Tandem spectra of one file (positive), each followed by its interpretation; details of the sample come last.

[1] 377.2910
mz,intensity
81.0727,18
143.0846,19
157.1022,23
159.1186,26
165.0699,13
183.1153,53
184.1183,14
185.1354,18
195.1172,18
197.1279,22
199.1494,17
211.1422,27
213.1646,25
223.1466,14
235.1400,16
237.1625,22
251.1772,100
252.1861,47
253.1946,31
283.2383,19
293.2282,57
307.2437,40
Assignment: Fragments with one fitting formula: 157.1022 C12H13+. tR 320 s.

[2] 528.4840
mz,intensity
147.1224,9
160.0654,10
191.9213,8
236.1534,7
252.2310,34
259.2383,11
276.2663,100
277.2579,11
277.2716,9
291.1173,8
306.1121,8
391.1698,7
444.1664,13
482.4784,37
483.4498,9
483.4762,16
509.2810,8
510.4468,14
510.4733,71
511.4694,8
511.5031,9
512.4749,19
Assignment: Losses from the precursor: H2O to 510.4733, CH2O2 to 482.4784. tR 328 s.

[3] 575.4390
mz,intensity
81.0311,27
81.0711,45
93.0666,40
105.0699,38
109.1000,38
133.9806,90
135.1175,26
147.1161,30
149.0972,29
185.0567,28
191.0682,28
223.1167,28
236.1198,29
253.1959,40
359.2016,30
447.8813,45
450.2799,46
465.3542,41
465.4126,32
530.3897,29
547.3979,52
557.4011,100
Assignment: Fragments with one fitting formula: 135.1175 C10H15+, 105.0699 C8H9+. tR 322 s.

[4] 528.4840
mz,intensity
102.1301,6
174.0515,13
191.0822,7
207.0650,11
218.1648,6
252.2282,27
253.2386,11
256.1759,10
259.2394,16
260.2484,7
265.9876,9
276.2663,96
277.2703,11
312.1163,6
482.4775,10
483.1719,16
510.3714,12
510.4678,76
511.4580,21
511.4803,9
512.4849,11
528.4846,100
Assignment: Losses from the precursor: NH3 to 511.4580, CH2O2 to 482.4775. tR 328 s.

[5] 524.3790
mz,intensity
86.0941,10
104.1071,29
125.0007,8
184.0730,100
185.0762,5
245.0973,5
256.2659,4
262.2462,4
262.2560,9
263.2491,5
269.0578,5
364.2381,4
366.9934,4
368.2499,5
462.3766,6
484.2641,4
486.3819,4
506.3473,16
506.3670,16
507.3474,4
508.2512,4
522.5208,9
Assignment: Losses from the precursor: H2O to 506.3670. Fragments with one fitting formula: 104.1071 C5H14NO+. Commonly read as 104.1071 (choline), though other structures fit. tR 319 s.

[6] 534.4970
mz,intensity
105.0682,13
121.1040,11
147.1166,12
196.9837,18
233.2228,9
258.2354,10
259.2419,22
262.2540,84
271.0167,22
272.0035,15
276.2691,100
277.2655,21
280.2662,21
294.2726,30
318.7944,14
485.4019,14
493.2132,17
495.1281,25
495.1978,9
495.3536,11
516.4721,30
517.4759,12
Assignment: Fragments with one fitting formula: 147.1166 C11H15+. tR 320 s.

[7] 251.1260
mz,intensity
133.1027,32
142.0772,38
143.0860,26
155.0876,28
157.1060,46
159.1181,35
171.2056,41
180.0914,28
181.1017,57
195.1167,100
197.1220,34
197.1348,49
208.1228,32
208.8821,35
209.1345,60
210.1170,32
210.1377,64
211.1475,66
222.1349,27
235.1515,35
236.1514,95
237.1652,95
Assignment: Unknown. tR 330 s.

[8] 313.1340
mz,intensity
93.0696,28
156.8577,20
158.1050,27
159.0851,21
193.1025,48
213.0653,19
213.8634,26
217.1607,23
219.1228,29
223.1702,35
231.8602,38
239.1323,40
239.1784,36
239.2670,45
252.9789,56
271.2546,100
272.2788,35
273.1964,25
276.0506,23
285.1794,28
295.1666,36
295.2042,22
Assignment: Losses from the precursor: C2H2O3 to 239.1323. Fragments with one fitting formula: 93.0696 C7H9+. tR 330 s.

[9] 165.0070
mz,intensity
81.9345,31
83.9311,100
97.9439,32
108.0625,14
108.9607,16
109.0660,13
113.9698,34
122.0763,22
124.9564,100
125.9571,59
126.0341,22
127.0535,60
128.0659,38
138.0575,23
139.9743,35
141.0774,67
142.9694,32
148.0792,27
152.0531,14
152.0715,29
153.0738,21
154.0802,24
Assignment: No confident match or formula. tR 320 s.

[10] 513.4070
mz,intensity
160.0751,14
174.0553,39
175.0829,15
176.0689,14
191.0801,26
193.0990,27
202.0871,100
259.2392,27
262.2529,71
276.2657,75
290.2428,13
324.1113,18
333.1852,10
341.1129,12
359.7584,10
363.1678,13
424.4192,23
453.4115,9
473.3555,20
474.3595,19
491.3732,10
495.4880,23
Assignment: Best ion formula, uncertain: C32H53N2O3+. tR 332 s.

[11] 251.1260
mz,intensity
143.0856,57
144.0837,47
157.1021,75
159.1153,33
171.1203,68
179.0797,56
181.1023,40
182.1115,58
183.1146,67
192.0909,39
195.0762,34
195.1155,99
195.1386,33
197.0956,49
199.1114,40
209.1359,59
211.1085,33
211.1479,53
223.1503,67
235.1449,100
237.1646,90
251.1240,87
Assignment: Fragments with one fitting formula: 143.0856 C11H11+. tR 332 s.

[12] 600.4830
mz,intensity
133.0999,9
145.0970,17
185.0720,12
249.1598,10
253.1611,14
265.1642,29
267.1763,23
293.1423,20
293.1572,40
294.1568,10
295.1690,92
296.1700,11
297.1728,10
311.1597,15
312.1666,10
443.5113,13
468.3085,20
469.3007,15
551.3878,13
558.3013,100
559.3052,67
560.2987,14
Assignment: Fragments with one fitting formula: 145.0970 C6H13N2O2+. tR 323 s.

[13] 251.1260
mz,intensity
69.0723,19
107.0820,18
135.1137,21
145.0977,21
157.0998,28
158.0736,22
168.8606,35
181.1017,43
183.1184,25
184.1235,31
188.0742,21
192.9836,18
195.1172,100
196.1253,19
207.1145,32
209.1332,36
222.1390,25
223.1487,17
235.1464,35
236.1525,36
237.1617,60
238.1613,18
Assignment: Fragments with one fitting formula: 145.0977 C6H13N2O2+, 107.0820 C3H11N2O2+. tR 331 s.

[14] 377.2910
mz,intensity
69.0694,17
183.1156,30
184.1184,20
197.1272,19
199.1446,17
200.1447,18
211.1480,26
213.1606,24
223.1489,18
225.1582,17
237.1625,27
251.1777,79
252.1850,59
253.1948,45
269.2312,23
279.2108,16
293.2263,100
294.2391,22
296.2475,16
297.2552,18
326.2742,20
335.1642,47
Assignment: Fragments with one fitting formula: 69.0694 C5H9+. tR 319 s.

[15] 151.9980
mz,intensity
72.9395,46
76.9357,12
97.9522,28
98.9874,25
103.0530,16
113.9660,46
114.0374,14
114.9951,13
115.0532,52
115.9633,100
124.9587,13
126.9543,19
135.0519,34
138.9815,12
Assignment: Reads as inorganic or metal-containing ion. (p = 0.65). tR 332 s.

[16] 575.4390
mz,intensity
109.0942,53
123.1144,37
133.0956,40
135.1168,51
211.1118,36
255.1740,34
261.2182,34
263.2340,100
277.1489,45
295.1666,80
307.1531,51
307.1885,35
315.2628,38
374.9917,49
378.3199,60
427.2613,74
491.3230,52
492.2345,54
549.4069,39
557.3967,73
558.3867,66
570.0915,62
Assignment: Fragments with one fitting formula: 135.1168 C10H15+. tR 324 s.

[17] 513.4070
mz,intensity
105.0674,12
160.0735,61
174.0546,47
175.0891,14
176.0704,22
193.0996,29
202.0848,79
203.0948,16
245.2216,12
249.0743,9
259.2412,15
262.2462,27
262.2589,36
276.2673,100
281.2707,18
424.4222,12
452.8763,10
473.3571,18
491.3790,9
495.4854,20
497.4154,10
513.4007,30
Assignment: Best ion formula, uncertain: C32H53N2O3+. tR 331 s.

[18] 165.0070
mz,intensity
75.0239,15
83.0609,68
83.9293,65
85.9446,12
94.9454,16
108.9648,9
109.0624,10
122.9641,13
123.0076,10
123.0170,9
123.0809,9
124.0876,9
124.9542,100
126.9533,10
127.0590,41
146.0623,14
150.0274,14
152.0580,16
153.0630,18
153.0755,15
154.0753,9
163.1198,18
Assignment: Unassigned. tR 321 s.

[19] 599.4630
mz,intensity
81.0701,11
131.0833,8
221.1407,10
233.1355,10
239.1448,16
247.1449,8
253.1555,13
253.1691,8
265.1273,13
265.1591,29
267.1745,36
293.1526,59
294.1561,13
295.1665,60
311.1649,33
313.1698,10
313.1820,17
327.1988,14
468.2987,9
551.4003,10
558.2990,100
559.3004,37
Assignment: Fragments with one fitting formula: 81.0701 C6H9+. tR 331 s.

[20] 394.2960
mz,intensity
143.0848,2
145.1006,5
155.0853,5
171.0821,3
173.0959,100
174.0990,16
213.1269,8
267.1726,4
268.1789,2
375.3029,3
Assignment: Tentative formulas, best first: C23H40NO4+ (42% of fragment height). Assuming C23H40NO4+: fragments: 213.1269 C15H17O+, 173.0959 C12H13O+, 155.0853 C12H11+, 145.1006 C11H13+. tR 323 s.

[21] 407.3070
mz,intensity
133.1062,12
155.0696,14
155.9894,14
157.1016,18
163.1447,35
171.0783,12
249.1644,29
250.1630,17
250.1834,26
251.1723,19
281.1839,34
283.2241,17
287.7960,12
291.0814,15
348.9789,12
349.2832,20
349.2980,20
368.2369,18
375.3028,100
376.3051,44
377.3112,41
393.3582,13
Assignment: Fragments with one fitting formula: 163.1447 C7H19N2O2+, 157.1016 C12H13+. tR 326 s.

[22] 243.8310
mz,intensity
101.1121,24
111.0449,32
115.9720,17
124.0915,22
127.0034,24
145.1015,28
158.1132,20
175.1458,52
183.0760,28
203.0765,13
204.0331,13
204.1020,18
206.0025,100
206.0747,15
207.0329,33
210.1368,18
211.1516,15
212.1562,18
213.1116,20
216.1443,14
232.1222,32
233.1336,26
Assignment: No confident match or formula. tR 331 s.

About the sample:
MS platform: Xevo TQ MS
Run type: blank
Project: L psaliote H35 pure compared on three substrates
